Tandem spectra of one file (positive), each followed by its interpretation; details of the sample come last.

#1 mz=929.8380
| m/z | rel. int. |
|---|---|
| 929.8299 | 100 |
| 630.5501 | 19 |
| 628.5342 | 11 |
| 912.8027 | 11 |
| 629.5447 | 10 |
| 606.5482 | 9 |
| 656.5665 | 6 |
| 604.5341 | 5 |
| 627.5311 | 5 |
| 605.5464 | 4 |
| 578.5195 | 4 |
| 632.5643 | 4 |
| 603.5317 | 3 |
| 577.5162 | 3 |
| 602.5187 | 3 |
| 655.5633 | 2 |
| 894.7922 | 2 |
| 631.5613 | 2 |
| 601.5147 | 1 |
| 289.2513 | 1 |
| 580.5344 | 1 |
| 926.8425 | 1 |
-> Ion formula probably C59H110NO6+. What was isolated is the M+1 isotope of that ion. Confidence 0.84. RT 645 s.

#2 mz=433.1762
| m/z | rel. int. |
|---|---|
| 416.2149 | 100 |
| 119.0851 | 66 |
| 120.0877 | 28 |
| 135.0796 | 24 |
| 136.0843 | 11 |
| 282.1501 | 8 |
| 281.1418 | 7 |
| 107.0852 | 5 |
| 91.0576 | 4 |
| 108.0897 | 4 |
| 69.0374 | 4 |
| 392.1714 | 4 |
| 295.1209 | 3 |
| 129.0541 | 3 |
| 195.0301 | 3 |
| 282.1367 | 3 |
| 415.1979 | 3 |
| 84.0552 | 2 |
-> By mass alone: 119.0851 C9H11+, 107.0852 C8H11+. Formula: undetermined. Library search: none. RT 62 s.

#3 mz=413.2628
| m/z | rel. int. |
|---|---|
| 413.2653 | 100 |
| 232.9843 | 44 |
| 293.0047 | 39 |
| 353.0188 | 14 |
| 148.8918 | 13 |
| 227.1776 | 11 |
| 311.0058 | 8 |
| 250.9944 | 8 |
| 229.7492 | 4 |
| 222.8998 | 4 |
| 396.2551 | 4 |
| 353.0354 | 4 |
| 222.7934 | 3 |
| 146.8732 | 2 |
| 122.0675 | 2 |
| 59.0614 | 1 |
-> Ion formula probably C24H38NaO4+. RT 86 s.

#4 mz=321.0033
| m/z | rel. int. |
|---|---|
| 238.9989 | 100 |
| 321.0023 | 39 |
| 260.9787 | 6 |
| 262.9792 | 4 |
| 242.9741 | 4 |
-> Formula: undetermined. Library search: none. RT 711 s.

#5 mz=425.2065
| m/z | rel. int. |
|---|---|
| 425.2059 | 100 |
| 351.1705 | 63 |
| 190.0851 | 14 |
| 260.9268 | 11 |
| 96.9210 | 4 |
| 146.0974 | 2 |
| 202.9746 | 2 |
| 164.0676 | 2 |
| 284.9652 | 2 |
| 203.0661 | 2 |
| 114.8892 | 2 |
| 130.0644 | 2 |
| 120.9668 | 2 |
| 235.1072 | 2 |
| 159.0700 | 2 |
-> Likely benazepril, CCOC(=O)C(CCc1ccccc1)NC1CCc2ccccc2N(CC(=O)O)C1=O or a close isomer (C24H28N2O5, [M+H]+). Confidence 0.85. RT 22 s.
Fragment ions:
351.1705: C21H23N2O3+ (loss of C3H6O2)
425.2059: precursor
Candidates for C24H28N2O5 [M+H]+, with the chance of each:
benazepril, CCOC(=O)C(CCc1ccccc1)NC1CCc2ccccc2N(CC(=O)O)C1=O (0.85)
none of these (0.15)

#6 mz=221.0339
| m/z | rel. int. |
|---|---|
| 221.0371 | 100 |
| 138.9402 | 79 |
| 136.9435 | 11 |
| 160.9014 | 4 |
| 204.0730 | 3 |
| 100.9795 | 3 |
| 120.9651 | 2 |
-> Likely inorganic or metal-containing ion. Confidence 0.80. RT 29 s.

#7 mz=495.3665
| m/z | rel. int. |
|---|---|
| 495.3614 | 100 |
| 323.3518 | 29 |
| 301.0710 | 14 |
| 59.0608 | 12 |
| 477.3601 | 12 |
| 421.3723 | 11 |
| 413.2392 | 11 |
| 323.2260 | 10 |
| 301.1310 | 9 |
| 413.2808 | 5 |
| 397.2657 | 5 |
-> Neutral losses: H2O to 477.3601. By mass alone: 59.0608 C2H7N2+. Formula: undetermined. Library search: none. RT 236 s.

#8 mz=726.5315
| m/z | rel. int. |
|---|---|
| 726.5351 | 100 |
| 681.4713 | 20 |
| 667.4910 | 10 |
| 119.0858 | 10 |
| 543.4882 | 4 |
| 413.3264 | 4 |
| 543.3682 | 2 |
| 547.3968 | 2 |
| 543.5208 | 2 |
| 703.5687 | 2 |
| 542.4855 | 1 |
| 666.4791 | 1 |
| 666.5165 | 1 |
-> By mass alone: 119.0858 C9H11+. Ranked ion formulas (unconfirmed): C44H72NO7+ (87% of fragment height). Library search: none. RT 374 s.

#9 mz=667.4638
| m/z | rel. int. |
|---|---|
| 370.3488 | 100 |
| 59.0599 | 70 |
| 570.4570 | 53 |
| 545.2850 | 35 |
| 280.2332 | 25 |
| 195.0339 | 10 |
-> Ion formula probably C40H63N2O6+. Another ion of the same compound would help confirm this. Confidence 0.55. RT 262 s.
Fragment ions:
59.0599: C2H7N2+
370.3488: C26H44N+
570.4570: C39H58N2O+•

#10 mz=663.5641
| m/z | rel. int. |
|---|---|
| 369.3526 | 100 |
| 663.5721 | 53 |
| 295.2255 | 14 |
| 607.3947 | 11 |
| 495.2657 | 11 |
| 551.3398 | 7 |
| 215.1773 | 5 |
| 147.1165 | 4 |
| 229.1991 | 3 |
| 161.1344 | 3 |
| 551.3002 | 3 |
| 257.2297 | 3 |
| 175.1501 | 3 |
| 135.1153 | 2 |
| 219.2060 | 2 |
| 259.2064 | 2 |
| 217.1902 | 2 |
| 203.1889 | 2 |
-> Ranked ion formulas (unconfirmed): C40H75N2O5+ (49% of fragment height). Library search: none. RT 602 s.

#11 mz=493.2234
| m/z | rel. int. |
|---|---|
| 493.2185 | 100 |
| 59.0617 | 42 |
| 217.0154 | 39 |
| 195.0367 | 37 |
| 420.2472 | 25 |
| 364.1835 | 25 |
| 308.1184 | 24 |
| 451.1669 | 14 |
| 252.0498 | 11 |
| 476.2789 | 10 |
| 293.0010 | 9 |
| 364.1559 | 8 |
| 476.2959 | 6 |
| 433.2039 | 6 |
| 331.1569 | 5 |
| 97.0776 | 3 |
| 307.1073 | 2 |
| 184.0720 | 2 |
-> Neutral losses: C2H4O2 to 433.2039, C5H7NO3 to 364.1835. Formula: undetermined. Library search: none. RT 60 s.

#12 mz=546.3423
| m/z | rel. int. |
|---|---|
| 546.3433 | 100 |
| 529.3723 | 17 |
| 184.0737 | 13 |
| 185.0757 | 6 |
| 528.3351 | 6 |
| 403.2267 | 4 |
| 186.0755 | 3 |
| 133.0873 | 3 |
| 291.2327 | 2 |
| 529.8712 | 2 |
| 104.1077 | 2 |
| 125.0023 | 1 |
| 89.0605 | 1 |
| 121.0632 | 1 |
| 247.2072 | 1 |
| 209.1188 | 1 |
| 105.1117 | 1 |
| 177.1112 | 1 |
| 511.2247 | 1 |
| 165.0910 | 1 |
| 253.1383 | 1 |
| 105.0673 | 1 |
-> Neutral losses: H2O to 528.3351. By mass alone: 104.1077 C5H14NO+, 89.0605 C4H9O2+. Formula: undetermined. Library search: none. RT 82 s.

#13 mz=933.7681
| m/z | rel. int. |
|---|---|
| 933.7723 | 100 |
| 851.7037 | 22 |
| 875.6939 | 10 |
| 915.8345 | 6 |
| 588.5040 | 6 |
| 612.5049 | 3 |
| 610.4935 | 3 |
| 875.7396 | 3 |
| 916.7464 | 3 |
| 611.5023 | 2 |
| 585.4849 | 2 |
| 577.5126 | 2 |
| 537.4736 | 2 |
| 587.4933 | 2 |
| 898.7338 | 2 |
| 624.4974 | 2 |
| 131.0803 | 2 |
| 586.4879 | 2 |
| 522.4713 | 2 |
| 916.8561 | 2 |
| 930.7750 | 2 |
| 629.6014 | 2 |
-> Ion formula probably C60H102NO6+. What was isolated is the M+1 isotope of that ion. Confidence 0.85. RT 608 s.

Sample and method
Organism: Homo sapiens
Method: positive mode QTOF
Clinical group: bipolar disorder (type I)
Material: fasted plasma
Study: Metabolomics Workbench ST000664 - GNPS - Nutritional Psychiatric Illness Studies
